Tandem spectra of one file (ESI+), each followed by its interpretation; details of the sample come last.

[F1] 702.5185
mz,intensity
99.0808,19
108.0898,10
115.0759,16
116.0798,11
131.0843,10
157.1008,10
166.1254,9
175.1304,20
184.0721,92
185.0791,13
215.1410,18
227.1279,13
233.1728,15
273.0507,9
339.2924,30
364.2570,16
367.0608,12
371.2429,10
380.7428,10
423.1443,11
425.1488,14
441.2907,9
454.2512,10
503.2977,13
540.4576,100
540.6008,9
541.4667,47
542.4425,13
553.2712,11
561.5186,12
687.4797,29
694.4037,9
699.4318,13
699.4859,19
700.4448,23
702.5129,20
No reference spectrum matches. No confident formula. Low-mass fragments fit 157.1008 C12H13+, 99.0808 C6H11O+. Retention 9.4 min.

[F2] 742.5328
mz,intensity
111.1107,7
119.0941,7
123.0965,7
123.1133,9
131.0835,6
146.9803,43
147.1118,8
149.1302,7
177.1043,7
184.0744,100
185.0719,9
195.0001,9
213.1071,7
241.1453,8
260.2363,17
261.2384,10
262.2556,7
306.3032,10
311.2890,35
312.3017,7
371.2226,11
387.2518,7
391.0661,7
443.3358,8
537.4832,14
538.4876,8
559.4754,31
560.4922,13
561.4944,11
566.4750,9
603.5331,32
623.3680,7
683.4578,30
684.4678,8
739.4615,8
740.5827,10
Best ion formula, uncertain: C39H78NNaO8P+. Likely class: Glycerophospholipids. Confidence 0.59. Retention 9.4 min.
Peak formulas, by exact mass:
184.0744 C12H10NO+
260.2363 C18H30N+
387.2518 C24H35O4+
537.4832 C32H66NaO4+
683.4578 C36H69NaO8P+ (loss of C3H9N)

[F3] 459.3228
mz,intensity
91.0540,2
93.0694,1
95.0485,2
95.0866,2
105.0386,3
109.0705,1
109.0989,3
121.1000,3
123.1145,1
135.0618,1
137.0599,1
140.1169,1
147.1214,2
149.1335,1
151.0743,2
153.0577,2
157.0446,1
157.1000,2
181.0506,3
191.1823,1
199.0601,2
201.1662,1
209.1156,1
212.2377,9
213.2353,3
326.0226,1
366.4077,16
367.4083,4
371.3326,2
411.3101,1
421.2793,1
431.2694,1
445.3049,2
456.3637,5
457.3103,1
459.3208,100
Best ion formula, uncertain: C27H43N2O4+. This scan alone may not settle the call. Retention 9.4 min.

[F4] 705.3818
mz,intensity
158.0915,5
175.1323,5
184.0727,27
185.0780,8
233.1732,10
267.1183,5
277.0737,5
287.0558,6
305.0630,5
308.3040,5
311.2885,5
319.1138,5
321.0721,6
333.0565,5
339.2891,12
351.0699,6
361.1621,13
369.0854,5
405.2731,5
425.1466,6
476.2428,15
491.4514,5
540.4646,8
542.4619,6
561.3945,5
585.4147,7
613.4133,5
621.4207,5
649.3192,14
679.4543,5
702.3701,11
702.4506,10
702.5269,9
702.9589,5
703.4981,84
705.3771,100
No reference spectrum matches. No confident formula. Losses from the precursor: C4H8 to 649.3192. Low-mass fragments fit 158.0915 C6H12N3O2+. Retention 9.5 min.

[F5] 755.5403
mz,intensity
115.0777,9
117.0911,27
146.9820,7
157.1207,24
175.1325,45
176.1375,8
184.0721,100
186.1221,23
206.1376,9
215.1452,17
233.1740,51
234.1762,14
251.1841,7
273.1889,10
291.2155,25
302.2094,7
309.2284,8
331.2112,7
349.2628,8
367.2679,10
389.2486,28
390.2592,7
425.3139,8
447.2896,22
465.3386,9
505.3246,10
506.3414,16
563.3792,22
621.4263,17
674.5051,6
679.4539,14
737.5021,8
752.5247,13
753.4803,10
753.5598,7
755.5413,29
A weak lead: PC 34:4, C42H77NO8P, [M]+. The selected precursor is its M+1 isotope peak. Confidence 0.58. Retention 9.5 min.

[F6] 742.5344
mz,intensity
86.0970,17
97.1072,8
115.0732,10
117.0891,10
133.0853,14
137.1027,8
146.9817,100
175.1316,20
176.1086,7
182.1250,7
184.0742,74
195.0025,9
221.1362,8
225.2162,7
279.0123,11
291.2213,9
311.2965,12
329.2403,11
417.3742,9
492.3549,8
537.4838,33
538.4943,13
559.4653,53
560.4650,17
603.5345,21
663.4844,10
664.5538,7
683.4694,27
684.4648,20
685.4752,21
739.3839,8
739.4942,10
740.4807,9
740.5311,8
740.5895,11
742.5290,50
Probably PC 31:0, C39H78NO8P, as [M+Na]+. Confidence 0.74. Retention 9.6 min.
Peak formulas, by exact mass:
86.0970 C5H12N+
146.9817 C2H5NaO4P+
175.1316 C9H19O3+
184.0742 C12H10NO+
195.0025 C3H9NaO6P+
492.3549 C27H52NNaO3P+
559.4653 C34H64NaO4+ (loss of C5H14NO4P)
560.4650 C33H63NNaO4+ (loss of C6H15O4P)
685.4752 C36H71NaO8P+ (loss of C3H7N)
742.5290 precursor

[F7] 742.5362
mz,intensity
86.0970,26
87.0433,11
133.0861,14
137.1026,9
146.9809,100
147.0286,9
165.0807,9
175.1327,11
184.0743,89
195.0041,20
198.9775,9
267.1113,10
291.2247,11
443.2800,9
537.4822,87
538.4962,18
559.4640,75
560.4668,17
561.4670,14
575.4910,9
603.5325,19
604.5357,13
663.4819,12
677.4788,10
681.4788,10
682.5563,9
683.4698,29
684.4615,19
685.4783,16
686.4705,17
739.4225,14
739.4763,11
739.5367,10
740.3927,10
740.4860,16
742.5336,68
Best ion formula, uncertain: C41H77NO8P+. Confidence 0.74. Retention 9.6 min.
Peak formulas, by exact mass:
86.0970 C5H12N+
87.0433 C4H7O2+
147.0286 C5H7O5+
175.1327 C9H19O3+
184.0743 C12H10NO+
195.0041 C5H8O6P+
198.9775 C7H4O5P+
538.4962 C37H64NO+
603.5325 C39H71O4+ (loss of C2H6NO4P)
684.4615 C37H67NO8P+ (loss of C4H10)
685.4783 C38H70O8P+ (loss of C3H7N)
686.4705 C37H69NO8P+ (loss of C4H8)
742.5336 precursor

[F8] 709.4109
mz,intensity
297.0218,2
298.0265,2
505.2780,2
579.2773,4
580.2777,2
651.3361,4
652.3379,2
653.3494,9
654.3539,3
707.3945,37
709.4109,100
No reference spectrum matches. Tentative formulas, best first: C31H66O15P+ (79% of fragment height); C36H62NaO12+ (77% of fragment height). Losses from the precursor: C4H8 to 653.3494. Retention 9.7 min.

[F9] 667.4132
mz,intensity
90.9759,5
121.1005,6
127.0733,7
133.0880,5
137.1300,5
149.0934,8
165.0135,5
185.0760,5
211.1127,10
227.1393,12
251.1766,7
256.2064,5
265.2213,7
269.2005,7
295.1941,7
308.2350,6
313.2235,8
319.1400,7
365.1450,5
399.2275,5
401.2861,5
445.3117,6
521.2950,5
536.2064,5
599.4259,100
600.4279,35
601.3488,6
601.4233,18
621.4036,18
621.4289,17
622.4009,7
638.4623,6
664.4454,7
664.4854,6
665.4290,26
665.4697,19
Best ion formula, uncertain: C38H60NaO8+. This scan alone may not settle the call. Retention 9.7 min.

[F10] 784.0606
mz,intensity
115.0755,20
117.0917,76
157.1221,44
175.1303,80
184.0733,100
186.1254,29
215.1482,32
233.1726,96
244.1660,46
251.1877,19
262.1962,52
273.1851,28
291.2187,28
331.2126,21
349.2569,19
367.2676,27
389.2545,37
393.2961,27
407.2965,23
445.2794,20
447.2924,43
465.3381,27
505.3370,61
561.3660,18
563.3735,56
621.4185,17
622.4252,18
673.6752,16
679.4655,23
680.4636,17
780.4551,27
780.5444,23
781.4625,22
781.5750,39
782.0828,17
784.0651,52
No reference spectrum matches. No confident formula. Low-mass fragments fit 157.1221 C9H17O2+, 115.0755 C6H11O2+. Retention 9.8 min.

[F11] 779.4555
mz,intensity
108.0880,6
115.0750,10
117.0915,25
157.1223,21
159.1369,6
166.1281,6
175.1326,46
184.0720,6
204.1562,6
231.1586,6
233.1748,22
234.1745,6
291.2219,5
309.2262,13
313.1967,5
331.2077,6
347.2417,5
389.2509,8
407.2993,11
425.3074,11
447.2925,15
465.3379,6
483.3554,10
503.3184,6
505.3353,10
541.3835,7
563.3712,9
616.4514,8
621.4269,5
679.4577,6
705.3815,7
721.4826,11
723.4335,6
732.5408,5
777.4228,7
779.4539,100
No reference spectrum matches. No confident formula. Low-mass fragments fit 157.1223 C9H17O2+, 117.0915 C6H13O2+, 115.0750 C6H11O2+. Retention 9.8 min.

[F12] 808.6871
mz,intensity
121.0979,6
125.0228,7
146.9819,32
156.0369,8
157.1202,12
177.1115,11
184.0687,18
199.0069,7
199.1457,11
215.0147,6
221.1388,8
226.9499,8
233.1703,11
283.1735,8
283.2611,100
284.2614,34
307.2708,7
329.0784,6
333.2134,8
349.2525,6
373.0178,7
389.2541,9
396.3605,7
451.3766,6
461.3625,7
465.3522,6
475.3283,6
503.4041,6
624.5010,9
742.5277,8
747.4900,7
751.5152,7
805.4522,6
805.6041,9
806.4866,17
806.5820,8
Best ion formula, uncertain: C45H94NO10+. This scan alone may not settle the call. Retention 9.9 min.

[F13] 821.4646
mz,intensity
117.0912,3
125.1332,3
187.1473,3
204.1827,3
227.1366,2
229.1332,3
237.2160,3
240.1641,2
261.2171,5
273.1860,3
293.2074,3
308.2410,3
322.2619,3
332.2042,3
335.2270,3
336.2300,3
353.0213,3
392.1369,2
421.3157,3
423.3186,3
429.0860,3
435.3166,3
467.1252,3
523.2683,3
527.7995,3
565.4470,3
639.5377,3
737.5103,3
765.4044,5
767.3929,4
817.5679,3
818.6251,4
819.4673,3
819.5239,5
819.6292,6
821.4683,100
Best ion formula, uncertain: C42H70NaO14+. This scan alone may not settle the call. Retention 9.9 min.

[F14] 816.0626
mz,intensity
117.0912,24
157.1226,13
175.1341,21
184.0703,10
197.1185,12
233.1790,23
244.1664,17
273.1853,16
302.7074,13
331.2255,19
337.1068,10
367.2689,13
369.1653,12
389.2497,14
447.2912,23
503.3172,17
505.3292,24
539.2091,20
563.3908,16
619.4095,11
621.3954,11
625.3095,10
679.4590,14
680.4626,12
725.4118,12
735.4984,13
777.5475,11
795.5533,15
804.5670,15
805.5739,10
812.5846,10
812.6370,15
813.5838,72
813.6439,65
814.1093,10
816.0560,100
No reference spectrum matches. No confident formula. Low-mass fragments fit 157.1226 C9H17O2+, 117.0912 C6H13O2+. Retention 10.0 min.

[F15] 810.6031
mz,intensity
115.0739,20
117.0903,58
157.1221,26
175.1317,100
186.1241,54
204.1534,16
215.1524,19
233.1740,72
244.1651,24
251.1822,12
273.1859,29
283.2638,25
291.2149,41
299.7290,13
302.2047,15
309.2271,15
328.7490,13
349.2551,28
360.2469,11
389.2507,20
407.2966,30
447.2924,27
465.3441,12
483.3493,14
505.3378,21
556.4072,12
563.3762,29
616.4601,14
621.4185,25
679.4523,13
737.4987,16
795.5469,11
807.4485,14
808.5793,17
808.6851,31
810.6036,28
A weak lead: PC 38:4, C46H84NO8P, [M+H]+. This scan alone may not settle the call. Confidence 0.62. Retention 10.0 min.
Peak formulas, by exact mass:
117.0903 C6H13O2+
157.1221 C9H17O2+
175.1317 C9H19O3+
233.1740 C12H25O4+
283.2638 C18H35O2+
291.2149 C15H31O5+
465.3441 C27H47NO5+•
616.4601 C38H65O4P+•
679.4523 C38H66NO7P+•
810.6036 precursor

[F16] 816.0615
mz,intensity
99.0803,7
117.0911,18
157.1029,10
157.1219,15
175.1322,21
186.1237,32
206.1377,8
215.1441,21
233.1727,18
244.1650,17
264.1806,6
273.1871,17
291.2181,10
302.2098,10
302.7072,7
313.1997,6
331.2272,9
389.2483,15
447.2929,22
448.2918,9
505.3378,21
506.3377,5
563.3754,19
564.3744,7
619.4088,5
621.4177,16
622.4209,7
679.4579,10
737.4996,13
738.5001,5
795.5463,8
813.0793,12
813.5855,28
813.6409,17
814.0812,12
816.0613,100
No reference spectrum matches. No confident formula. Low-mass fragments fit 157.1219 C9H17O2+, 117.0911 C6H13O2+, 99.0803 C6H11O+. Retention 10.1 min.

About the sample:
Sample origin: Homo sapiens
MS platform: maXis
Study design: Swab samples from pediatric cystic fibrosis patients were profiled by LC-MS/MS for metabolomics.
Clinical group: pediatric cystic fibrosis
Method: maXis LC-MS/MS
Study: Pediatric CF samples
Keywords: Cystic fibrosis, pediatric
Accession: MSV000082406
